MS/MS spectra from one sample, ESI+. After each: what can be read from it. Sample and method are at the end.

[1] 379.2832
* [67.054, 56] C5H7+
* [81.070, 57] C6H9+
* [91.054, 53] C7H7+
* [93.070, 52] C7H9+
* [95.085, 51] C7H11+
* [105.070, 48] C8H9+
* [119.085, 44] C9H11+
* [269.226, 50] C20H29+
* [287.236, 83] C20H31O+ loss of C3H8O3
* [379.284, 100] precursor
-> Tentatively the lipid MG 20:4 (C23H38O4, [M+H]+). Retention 3.2 min.

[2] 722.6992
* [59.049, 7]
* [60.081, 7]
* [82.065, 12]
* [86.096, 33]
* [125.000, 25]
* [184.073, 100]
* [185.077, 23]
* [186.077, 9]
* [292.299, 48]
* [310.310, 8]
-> Low-mass fragments fit 86.096 C5H12N+, 82.065 C5H8N+, 60.081 C3H10N+, 59.049 C3H7O+. Retention 3.6 min.

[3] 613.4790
* [55.055, 5] C4H7+
* [59.049, 18] C3H7O+
* [67.054, 9] C5H7+
* [81.070, 10] C6H9+
* [93.070, 5] C7H9+
* [95.085, 8] C7H11+
* [265.273, 6]
* [277.217, 5]
* [333.242, 6] C21H33O3+
* [613.480, 100] precursor
-> Ion C39H65O5+, likely [M+H]+ of C39H64O5; structure open. A better scan would help confirm this. Retention 3.9 min.

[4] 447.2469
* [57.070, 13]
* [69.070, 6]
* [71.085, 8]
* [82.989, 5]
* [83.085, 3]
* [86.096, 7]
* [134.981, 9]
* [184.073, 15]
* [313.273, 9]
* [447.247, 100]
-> Low-mass fragments fit 86.096 C5H12N+, 83.085 C6H11+, 71.085 C5H11+, 69.070 C5H9+, 57.070 C4H9+. Retention 4.3 min.

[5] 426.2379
* [70.065, 17] C4H8N+
* [72.081, 5] C4H10N+
* [84.081, 7] C5H10N+
* [86.096, 27] C5H12N+
* [104.107, 5] C5H14NO+
* [120.081, 100] C8H10N+
* [180.102, 15] C10H14NO2+
* [233.164, 13] C14H21N2O+
* [267.149, 20] C17H19N2O+
* [295.144, 6] C18H19N2O2+
-> [M+H]+ of C24H31N3O4; a weak lead is Leu-Phe-Phe, CC(C)CC(N)C(=O)NC(Cc1ccccc1)C(=O)NC(Cc1ccccc1)C(=O)O or something close to it. Class: Polypeptides. Retention 2.5 min.
Candidates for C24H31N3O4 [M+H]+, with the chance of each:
0.25 Phe-Leu-Phe, CC(C)CC(NC(=O)C(N)Cc1ccccc1)C(=O)NC(Cc1ccccc1)C(=O)O
0.14 Leu-Phe-Phe, CC(C)CC(N)C(=O)NC(Cc1ccccc1)C(=O)NC(Cc1ccccc1)C(=O)O
0.04 Phe-Phe-Leu, CC(C)CC(NC(=O)C(Cc1ccccc1)NC(=O)C(N)Cc1ccccc1)C(=O)O
0.03 Phe-Ile-Phe, CCC(C)C(NC(=O)C(N)Cc1ccccc1)C(=O)NC(Cc1ccccc1)C(=O)O
0.54 other

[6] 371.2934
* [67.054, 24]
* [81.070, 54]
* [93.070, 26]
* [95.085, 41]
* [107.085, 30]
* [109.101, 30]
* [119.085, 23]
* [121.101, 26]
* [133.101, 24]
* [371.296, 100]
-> Low-mass fragments fit 133.101 C10H13+, 121.101 C9H13+, 119.085 C9H11+, 109.101 C8H13+, 107.085 C8H11+, 95.085 C7H11+, 93.070 C7H9+, 81.070 C6H9+, 67.054 C5H7+. Retention 3.1 min.

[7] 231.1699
* [55.055, 6] C4H7+
* [72.081, 100] C4H10N+
* [86.096, 18] C5H12N+
* [132.102, 4] C6H14NO2+ loss of C5H9NO
* [148.087, 7]
* [149.082, 7]
* [189.114, 4]
* [190.040, 7]
* [190.109, 9]
* [208.033, 6]
-> [M+H]+ of C11H22N2O3; a weak lead is ValylIsoleucine, CCC(C)C(NC(=O)C(N)C(C)C)C(=O)O or something close to it. Class: Carboxylic acids and derivatives. A better scan would help confirm this. Retention 4.7 min.

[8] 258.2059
* [60.081, 8] C3H10N+
* [81.070, 7] C6H9+
* [83.085, 6] C6H11+
* [86.096, 20] C5H12N+
* [104.107, 100] C5H14NO+
* [125.000, 21]
* [163.148, 7] C12H19+ loss of C2H9NO3
* [180.174, 6] C12H22N+ loss of C2H6O3
* [184.073, 9]
* [226.180, 39] C13H24NO2+ loss of CH4O
-> Ion C14H28NO3+, likely [M+H]+ of C14H27NO3; structure open. Retention 2.8 min.
Candidates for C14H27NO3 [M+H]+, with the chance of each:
0.11 14-amino-14-oxotetradecanoic acid, NC(=O)CCCCCCCCCCCCC(=O)O (in silico)
0.89 other

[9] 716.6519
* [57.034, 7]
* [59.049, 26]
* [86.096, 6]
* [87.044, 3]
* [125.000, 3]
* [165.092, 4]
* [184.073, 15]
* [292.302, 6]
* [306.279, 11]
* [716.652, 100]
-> Low-mass fragments fit 87.044 C4H7O2+, 86.096 C5H12N+, 59.049 C3H7O+, 57.034 C3H5O+. Retention 4.4 min.

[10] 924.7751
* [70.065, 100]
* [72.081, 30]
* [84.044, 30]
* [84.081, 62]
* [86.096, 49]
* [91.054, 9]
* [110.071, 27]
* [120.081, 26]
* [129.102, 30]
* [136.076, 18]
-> Low-mass fragments fit 136.076 C8H10NO+, 129.102 C6H13N2O+, 120.081 C8H10N+, 110.071 C5H8N3+, 91.054 C7H7+, 86.096 C5H12N+, 84.081 C5H10N+, 84.044 C4H6NO+, 72.081 C4H10N+, 70.065 C4H8N+. Possible markers: 136.076 (tyrosine immonium), 120.081 (phenylalanine immonium), 110.071 (histidine immonium). Retention 2.5 min.

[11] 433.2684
* [55.054, 4]
* [69.070, 4]
* [71.085, 4] C5H11+
* [113.000, 94]
* [121.100, 3]
* [134.981, 3]
* [169.026, 100]
* [433.269, 79] precursor
-> [M+Na]+ of C20H43O6P; a weak lead is mlpa(O-16:0), CCCCCCCCCCCCCCCCOCC(O)COP(=O)(O)OC or something close to it. Class: Glycerophospholipids. This ion alone may not settle the call. Retention 4.7 min.

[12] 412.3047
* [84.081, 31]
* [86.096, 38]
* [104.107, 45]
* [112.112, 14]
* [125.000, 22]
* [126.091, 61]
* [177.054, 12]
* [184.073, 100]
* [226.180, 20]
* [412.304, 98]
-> Low-mass fragments fit 126.091 C7H12NO+, 112.112 C7H14N+, 104.107 C5H14NO+, 86.096 C5H12N+, 84.081 C5H10N+. Possible markers: 104.107 (choline), 84.081 (lysine or pipecolate immonium). Retention 2.6 min.

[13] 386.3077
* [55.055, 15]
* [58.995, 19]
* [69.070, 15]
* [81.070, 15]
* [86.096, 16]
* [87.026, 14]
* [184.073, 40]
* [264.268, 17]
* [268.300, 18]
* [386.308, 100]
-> Low-mass fragments fit 86.096 C5H12N+, 81.070 C6H9+, 69.070 C5H9+, 55.055 C4H7+. Retention 3.6 min.

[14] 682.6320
* [55.054, 25] C4H7+
* [57.070, 21] C4H9+
* [60.045, 78] C2H6NO+
* [67.054, 29] C5H7+
* [69.070, 27] C5H9+
* [81.070, 25] C6H9+
* [82.065, 26] C5H8N+
* [252.268, 12] C17H34N+
* [264.268, 100] C18H34N+
* [282.279, 25] C18H36NO+
-> Tentative composition C42H84NO5+. Retention 4.6 min.

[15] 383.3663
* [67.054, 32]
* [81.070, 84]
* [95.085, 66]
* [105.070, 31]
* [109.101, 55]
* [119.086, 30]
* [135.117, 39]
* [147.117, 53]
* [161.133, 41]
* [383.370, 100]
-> Tentative formulas, best first: C28H47+ 0.89. If C28H47+: assigned ions: 161.133 C12H17+, 147.117 C11H15+, 135.117 C10H15+, 119.086 C9H11+, 109.101 C8H13+, 105.070 C8H9+, 95.085 C7H11+, 81.070 C6H9+, 67.054 C5H7+. Retention 4.3 min.

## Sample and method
Source: Mus musculus
Mass spectrometer: Q Exactive
Run details: health: Chagas disease (infected); stomach position: middle; material: stomach tissue; time: 89 days; method: C8 reverse phase, positive ESI, Q Exactive Plus, ddMS2
Project: Mice GIMap Stomach Positive
